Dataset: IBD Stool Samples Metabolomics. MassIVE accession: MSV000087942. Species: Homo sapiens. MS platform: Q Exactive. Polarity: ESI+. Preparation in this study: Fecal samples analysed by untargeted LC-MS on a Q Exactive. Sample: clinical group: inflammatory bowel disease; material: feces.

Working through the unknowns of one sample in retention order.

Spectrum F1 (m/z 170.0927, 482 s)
(56.050, 121) <C3H6N+>|(58.066, 151) <C3H8N+>|(59.061, 388) <C2H7N2+>|(70.066, 167) <C4H8N+>|(72.045, 166) <C3H6NO+>|(72.081, 223) <C4H10N+>|(82.065, 107) <C5H8N+>|(83.061, 599) <C4H7N2+>|(84.045, 120) <C4H6NO+>|(85.076, 176) <C4H9N2+>|(89.071, 246) <C3H9N2O+>|(90.021, 142)|(97.076, 279) <C5H9N2+>|(98.071, 182) <C4H8N3+>|(99.092, 130) <C5H11N2+>|(100.112, 388)|(107.086, 143)|(109.065, 197)|(110.072, 161) <C5H8N3+>|(111.045, 223) <C6H7O2+>|(111.092, 479) <C6H11N2+>|(112.087, 170) <C5H10N3+>|(124.087, 1000) <C6H10N3+>|(125.072, 174) <C6H9N2O+>|(126.103, 159) <C6H12N3+>|(152.119, 156)|(154.134, 177)|(170.093, 112) <C7H12N3O2+ (precursor)>
Interpretation: Likely formula C7H11N3O2 ([M+H]+, ion C7H12N3O2+). Estimated probability 0.78.
Candidates, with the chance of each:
  6% 1-Methyl-L-histidine, Cn1cnc(CC(N)C(=O)O)c1 as [M+H]+
  6% 3-methylhistidine, C[n+]1c[nH]cc1CC(N)C(=O)O as [M+H]+
  4% 2-(1H-imidazol-5-ylmethylamino)propanoic acid, CC(NCc1cnc[nH]1)C(=O)O as [M+H]+
  84% not listed

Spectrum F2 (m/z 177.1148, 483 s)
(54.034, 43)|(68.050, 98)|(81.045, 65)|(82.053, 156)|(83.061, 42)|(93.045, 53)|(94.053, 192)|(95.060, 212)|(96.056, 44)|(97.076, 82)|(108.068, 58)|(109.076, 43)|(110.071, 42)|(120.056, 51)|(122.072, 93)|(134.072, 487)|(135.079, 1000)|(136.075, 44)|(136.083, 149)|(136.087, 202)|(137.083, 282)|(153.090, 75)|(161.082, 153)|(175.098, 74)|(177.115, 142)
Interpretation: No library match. No formula scored well. Fragments with one fitting formula: 161.082 C8H9N4+, 137.083 C6H9N4+, 136.087 C7H10N3+, 134.072 C7H8N3+, 122.072 C6H8N3+, 120.056 C6H6N3+, 97.076 C5H9N2+, 95.060 C5H7N2+, 93.045 C5H5N2+, 81.045 C4H5N2+, 68.050 C4H6N+.

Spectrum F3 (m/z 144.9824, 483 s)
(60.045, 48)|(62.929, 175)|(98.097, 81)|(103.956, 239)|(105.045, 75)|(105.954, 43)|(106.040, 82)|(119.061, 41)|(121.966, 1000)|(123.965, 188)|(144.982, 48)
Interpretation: Reads as inorganic or metal-containing ion. Estimated probability 0.80.

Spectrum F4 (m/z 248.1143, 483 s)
(95.060, 69) <C5H7N2+>|(120.056, 48) <C6H6N3+>|(124.087, 55) <C6H10N3+>|(137.083, 501) <C6H9N4+>|(161.082, 1000) <C8H9N4+>|(162.086, 60)|(165.077, 85) <C7H9N4O+>|(179.093, 716) <C8H11N4O+>|(180.096, 58)|(202.109, 62) <C10H12N5+>|(205.120, 43)|(207.088, 79) <C9H11N4O2+>|(220.119, 208) <C10H14N5O+>
Interpretation: Best ion formula, uncertain: C11H14N5O2+. Estimated probability 0.61.

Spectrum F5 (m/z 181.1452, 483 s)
(56.050, 179) <C3H6N+>|(59.061, 150) <C2H7N2+>|(70.065, 175) <C4H8N+>|(95.060, 152) <C5H7N2+>|(97.076, 224) <C5H9N2+>|(98.071, 136) <C4H8N3+>|(99.055, 159)|(110.072, 218) <C5H8N3+>|(111.092, 210) <C6H11N2+>|(112.087, 218) <C5H10N3+>|(112.967, 126)|(113.964, 1000)|(116.972, 499)|(118.968, 205)|(122.072, 208) <C6H8N3+>|(123.081, 354)|(123.092, 216) <C7H11N2+>|(131.975, 249)|(136.087, 220) <C7H10N3+>|(138.103, 294) <C7H12N3+>|(139.062, 169)|(139.075, 123)|(139.098, 368) <C6H11N4+>|(139.988, 375)|(140.119, 134) <C7H14N3+>|(141.959, 201)|(164.119, 341) <C9H14N3+>|(181.145, 353) <C9H17N4+ (precursor)>
Interpretation: Best ion formula, uncertain: C9H17N4+. This ion alone may not settle the call. Estimated probability 0.89.

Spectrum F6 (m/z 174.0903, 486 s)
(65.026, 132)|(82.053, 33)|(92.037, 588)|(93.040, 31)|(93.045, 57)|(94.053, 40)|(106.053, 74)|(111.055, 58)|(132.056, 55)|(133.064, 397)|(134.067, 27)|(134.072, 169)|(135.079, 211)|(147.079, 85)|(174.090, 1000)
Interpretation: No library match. No formula scored well. Losses from the precursor: HCN to 147.079. Fragments with one fitting formula: 134.072 C7H8N3+, 132.056 C7H6N3+.

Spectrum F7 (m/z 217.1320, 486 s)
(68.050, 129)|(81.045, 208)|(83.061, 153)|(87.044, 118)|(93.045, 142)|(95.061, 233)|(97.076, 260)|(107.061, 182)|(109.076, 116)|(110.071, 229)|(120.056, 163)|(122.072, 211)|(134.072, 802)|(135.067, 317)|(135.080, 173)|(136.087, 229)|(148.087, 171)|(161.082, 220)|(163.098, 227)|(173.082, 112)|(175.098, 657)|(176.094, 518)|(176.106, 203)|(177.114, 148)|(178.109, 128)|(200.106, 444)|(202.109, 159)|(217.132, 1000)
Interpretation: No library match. No formula scored well. Losses from the precursor: NH3 to 200.106. Fragments with one fitting formula: 173.082 C9H9N4+, 163.098 C8H11N4+, 161.082 C8H9N4+, 148.087 C8H10N3+, 109.076 C6H9N2+, 107.061 C6H7N2+, 97.076 C5H9N2+, 95.061 C5H7N2+, 93.045 C5H5N2+, 83.061 C4H7N2+, 81.045 C4H5N2+, 68.050 C4H6N+.

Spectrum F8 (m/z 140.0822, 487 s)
(56.050, 102) <C3H6N+>|(57.045, 54) <C2H5N2+>|(58.029, 85) <C2H4NO+>|(58.066, 74) <C3H8N+>|(59.061, 56) <C2H7N2+>|(68.050, 43) <C4H6N+>|(70.065, 46) <C4H8N+>|(71.061, 84) <C3H7N2+>|(81.045, 87) <C4H5N2+>|(82.065, 81) <C5H8N+>|(83.061, 52) <C4H7N2+>|(95.060, 214) <C5H7N2+>|(97.076, 123) <C5H9N2+>|(98.071, 1000) <C4H8N3+>|(99.055, 154) <C4H7N2O+>|(99.075, 53)|(99.092, 121)|(100.051, 113) <C3H6N3O+>|(108.068, 86)|(111.092, 43)|(112.087, 56) <C5H10N3+>|(113.071, 50) <C5H9N2O+>|(113.964, 49)|(116.972, 164)|(122.072, 511) <C6H8N3+>|(123.075, 51)|(123.092, 143)|(140.082, 344) <C6H10N3O+ (precursor)>
Interpretation: Likely formula C6H9N3O ([M+H]+, ion C6H10N3O+). Estimated probability 0.85.

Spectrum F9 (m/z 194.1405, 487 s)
(56.050, 92) <C3H6N+>|(58.066, 95) <C3H8N+>|(59.061, 123) <C2H7N2+>|(60.045, 113)|(70.065, 134) <C4H8N+>|(83.061, 139) <C4H7N2+>|(85.076, 129) <C4H9N2+>|(89.060, 676)|(93.070, 117)|(95.061, 108) <C5H7N2+>|(97.076, 144) <C5H9N2+>|(107.086, 92)|(109.076, 149) <C6H9N2+>|(110.071, 174) <C5H8N3+>|(111.092, 181) <C6H11N2+>|(112.087, 228) <C5H10N3+>|(124.087, 150) <C6H10N3+>|(133.086, 151)|(135.117, 1000)|(136.087, 308) <C7H10N3+>|(150.103, 140) <C8H12N3+>|(151.098, 132) <C7H11N4+>|(152.119, 123) <C8H14N3+>|(153.114, 156) <C7H13N4+>|(154.123, 147)|(177.113, 241)|(178.050, 120)|(194.141, 305) <C9H16N5+ (precursor)>
Interpretation: Best ion formula, uncertain: C9H16N5+. A better scan would help confirm this. Estimated probability 0.81.

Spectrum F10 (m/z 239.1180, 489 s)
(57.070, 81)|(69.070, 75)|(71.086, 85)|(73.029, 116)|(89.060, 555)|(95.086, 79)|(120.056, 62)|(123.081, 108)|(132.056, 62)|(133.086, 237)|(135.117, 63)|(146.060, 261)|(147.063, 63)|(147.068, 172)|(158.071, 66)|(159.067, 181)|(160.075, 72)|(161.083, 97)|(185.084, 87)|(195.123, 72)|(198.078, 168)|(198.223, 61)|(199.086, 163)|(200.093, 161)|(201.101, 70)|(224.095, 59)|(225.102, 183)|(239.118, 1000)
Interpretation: Best ion formula, uncertain: C15H15N2O+. A better scan would help confirm this.

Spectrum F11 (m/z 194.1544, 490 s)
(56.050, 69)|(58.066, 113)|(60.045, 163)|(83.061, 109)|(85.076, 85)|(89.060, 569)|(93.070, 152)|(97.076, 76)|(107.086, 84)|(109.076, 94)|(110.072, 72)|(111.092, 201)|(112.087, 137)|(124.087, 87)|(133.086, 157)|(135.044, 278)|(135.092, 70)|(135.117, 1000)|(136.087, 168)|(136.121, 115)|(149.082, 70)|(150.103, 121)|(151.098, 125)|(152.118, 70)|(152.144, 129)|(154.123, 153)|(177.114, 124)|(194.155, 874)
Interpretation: Best ion formula, uncertain: C12H20NO+. A better scan would help confirm this.

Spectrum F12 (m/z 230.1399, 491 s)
(58.066, 36) <C3H8N+>|(59.061, 31) <C2H7N2+>|(81.045, 43) <C4H5N2+>|(81.070, 33) <C6H9+>|(93.070, 30) <C7H9+>|(95.060, 26) <C5H7N2+>|(96.089, 27)|(97.101, 26) <C7H13+>|(106.040, 59) <C5H4N3+>|(107.061, 27) <C6H7N2+>|(109.076, 36) <C6H9N2+>|(122.072, 34) <C6H8N3+>|(134.072, 26) <C7H8N3+>|(135.117, 31)|(147.067, 145) <C7H7N4+>|(147.079, 58) <C8H9N3+•>|(148.087, 88) <C8H10N3+>|(149.083, 60) <C7H9N4+>|(163.098, 44) <C8H11N4+>|(172.087, 29) <C10H10N3+>|(187.098, 94) <C10H11N4+>|(188.094, 52) <C9H10N5+>|(188.106, 239) <C10H12N4+•>|(189.114, 80) <C10H13N4+>|(190.109, 56)|(212.165, 40)|(214.109, 26) <C11H12N5+>|(230.140, 1000) <C12H16N5+ (precursor)>
Interpretation: Best ion formula, uncertain: C12H16N5+. A better scan would help confirm this. Estimated probability 0.81.

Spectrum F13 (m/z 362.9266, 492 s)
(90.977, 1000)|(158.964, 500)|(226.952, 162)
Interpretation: Probably not a sample metabolite as such: salt cluster ion, C5H5O10Na6+. Estimated probability 0.94.

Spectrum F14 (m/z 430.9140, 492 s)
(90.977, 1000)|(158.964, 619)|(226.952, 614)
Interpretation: Probably not a sample metabolite as such: salt cluster ion, C6H6O12Na7+. Estimated probability 0.84.

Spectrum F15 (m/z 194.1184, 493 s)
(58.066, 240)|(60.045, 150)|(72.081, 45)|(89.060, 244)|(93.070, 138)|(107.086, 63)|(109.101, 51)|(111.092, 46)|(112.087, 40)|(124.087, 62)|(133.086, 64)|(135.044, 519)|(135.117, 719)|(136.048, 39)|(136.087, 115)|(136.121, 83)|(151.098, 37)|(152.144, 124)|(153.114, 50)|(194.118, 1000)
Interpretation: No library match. No formula scored well. Losses from the precursor: C3H9N to 135.044. Fragments with one fitting formula: 153.114 C7H13N4+, 136.087 C7H10N3+, 135.117 C10H15+, 124.087 C6H10N3+, 109.101 C8H13+, 107.086 C8H11+, 93.070 C7H9+, 89.060 C4H9O2+, 72.081 C4H10N+, 60.045 C2H6NO+, 58.066 C3H8N+. Often a marker: 89.060 (polyethylene glycol unit); isomers are possible.

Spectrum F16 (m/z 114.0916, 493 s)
(54.034, 39) <C3H4N+>|(55.055, 105) <C4H7+>|(56.050, 220) <C3H6N+>|(58.066, 94) <C3H8N+>|(59.037, 83)|(59.061, 112)|(60.045, 131) <C2H6NO+>|(67.029, 72)|(68.050, 24) <C4H6N+>|(69.045, 165)|(69.070, 23) <C5H9+>|(70.065, 302) <C4H8N+>|(71.061, 64)|(72.045, 31) <C3H6NO+>|(72.081, 410) <C4H10N+>|(73.065, 62) <C4H9O+>|(73.076, 460)|(74.060, 75) <C3H8NO+>|(79.054, 26) <C6H7+>|(83.061, 322)|(86.060, 23) <C4H8NO+>|(95.060, 47)|(96.081, 184) <C6H10N+>|(97.076, 168)|(98.060, 30) <C5H8NO+>|(98.071, 21)|(98.097, 23)|(114.092, 1000) <C6H12NO+ (precursor)>
Interpretation: Likely formula C6H11NO ([M+H]+, ion C6H12NO+). Estimated probability 0.76.

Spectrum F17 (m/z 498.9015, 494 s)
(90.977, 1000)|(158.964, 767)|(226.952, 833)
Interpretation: Probably not a sample metabolite as such: salt cluster ion, C7H3O10F6Na6+. Estimated probability 0.96.

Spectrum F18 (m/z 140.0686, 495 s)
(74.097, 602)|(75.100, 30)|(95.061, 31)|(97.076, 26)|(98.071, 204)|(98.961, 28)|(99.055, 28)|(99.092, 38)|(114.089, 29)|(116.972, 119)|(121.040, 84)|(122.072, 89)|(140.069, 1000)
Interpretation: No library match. No formula scored well. Fragments with one fitting formula: 98.071 C4H8N3+, 95.061 C5H7N2+.

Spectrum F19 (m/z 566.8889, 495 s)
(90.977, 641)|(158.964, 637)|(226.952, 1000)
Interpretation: Reads as inorganic or metal-containing ion. Estimated probability 0.80.
